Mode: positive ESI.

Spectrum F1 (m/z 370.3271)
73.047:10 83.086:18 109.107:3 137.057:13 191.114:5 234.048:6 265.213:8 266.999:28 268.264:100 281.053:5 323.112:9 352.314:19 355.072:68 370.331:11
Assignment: Precursor loses H2O to 352.314. Small ions: 83.086 C6H11+. Eluted at 3.2 min.

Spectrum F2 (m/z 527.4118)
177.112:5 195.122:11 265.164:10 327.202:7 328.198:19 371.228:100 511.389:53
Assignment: Formula candidates: C29H55N2O6+ 0.09. Eluted at 3.2 min.

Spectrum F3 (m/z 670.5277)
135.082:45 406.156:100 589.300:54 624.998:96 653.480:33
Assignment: Best ion formula, uncertain: C38H72NO8+. This scan alone may not settle the call. Eluted at 4.1 min.

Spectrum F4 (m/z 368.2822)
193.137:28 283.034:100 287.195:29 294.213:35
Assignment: Best ion formula, uncertain: C21H38NO4+. Some main peaks are unassigned, so the spectrum may be mixed. Eluted at 4.3 min.

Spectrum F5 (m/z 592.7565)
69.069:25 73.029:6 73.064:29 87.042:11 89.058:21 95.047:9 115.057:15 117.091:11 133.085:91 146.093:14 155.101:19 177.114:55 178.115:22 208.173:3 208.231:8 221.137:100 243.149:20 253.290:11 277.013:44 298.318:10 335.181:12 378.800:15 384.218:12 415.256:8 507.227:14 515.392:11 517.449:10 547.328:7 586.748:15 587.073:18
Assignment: Small ions: 73.029 C3H5O2+, 69.069 C5H9+. Eluted at 4.3 min.

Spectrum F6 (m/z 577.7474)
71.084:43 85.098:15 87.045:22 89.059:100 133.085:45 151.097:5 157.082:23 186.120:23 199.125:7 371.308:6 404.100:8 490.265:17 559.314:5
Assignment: Small ions: 89.059 C4H9O2+, 87.045 C4H7O2+. Eluted at 4.3 min.

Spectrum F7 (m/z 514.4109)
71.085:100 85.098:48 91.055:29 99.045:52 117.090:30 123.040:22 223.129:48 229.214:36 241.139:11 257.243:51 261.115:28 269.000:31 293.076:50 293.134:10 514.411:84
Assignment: Small ions: 99.045 C5H7O2+, 91.055 C7H7+, 71.085 C5H11+. Eluted at 4.3 min.

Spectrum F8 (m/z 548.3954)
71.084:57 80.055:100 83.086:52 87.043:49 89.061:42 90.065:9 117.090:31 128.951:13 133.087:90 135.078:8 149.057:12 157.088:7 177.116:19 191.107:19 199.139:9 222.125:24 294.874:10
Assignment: Small ions: 87.043 C4H7O2+, 83.086 C6H11+. Eluted at 4.3 min.

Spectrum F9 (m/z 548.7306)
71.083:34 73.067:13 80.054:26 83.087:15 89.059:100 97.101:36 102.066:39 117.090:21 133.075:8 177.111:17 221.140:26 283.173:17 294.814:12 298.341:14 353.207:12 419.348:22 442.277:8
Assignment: Small ions: 133.075 C8H9N2+, 97.101 C7H13+, 89.059 C4H9O2+. Eluted at 4.4 min.

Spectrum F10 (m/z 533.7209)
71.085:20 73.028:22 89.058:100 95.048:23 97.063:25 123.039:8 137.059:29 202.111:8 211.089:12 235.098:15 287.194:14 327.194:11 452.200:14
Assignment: Small ions: 73.028 C3H5O2+, 71.085 C5H11+. Eluted at 4.4 min.

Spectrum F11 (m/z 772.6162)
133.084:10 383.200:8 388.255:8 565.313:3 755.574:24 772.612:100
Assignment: Best ion formula, uncertain: C40H86NO12+. This scan alone may not settle the call. Eluted at 4.9 min.

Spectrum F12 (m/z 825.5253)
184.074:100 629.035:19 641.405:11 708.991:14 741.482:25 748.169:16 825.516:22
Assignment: Best ion formula, uncertain: C46H76NNaO8P+. The selected precursor is its M+1 isotope peak. Eluted at 5.5 min.

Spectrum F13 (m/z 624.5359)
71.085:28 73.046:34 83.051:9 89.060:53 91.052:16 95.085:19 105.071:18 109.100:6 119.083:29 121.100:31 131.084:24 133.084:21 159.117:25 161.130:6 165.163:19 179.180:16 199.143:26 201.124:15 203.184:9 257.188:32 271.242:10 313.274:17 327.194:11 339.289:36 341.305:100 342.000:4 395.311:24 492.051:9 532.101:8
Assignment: Small ions: 165.163 C12H21+, 159.117 C12H15+, 121.100 C9H13+, 95.085 C7H11+, 89.060 C4H9O2+, 71.085 C5H11+. Eluted at 5.7 min.

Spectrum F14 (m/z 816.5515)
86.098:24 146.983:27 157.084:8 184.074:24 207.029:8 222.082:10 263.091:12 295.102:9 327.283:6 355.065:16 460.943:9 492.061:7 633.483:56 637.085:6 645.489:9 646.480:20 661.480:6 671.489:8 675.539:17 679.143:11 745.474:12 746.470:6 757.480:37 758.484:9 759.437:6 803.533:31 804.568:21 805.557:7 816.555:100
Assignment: Best ion formula, uncertain: C45H80NNaO8P+. This ion alone may not settle the call. Eluted at 6.2 min.

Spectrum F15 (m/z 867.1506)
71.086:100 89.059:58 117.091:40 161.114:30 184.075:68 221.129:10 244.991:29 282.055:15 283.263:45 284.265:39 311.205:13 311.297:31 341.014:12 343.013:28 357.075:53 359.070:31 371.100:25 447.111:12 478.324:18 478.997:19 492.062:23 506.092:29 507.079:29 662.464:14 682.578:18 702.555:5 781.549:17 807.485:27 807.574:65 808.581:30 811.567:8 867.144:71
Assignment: Small ions: 117.091 C6H13O2+, 89.059 C4H9O2+, 71.086 C5H11+. Eluted at 6.2 min.

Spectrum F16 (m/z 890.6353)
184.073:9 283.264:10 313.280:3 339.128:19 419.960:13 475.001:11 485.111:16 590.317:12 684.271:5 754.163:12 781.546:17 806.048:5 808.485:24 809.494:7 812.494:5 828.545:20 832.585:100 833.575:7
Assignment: Best ion formula, uncertain: C51H89NO9P+. Eluted at 6.3 min.

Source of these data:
Mass spectrometer: 6560 Q-TOF LC/MS
Study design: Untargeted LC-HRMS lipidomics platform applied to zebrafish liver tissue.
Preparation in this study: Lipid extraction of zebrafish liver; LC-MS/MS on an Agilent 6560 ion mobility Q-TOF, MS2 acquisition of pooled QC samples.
Run type: pooled QC
Study: Lipidomics of zebrafish liver tissues
Accession: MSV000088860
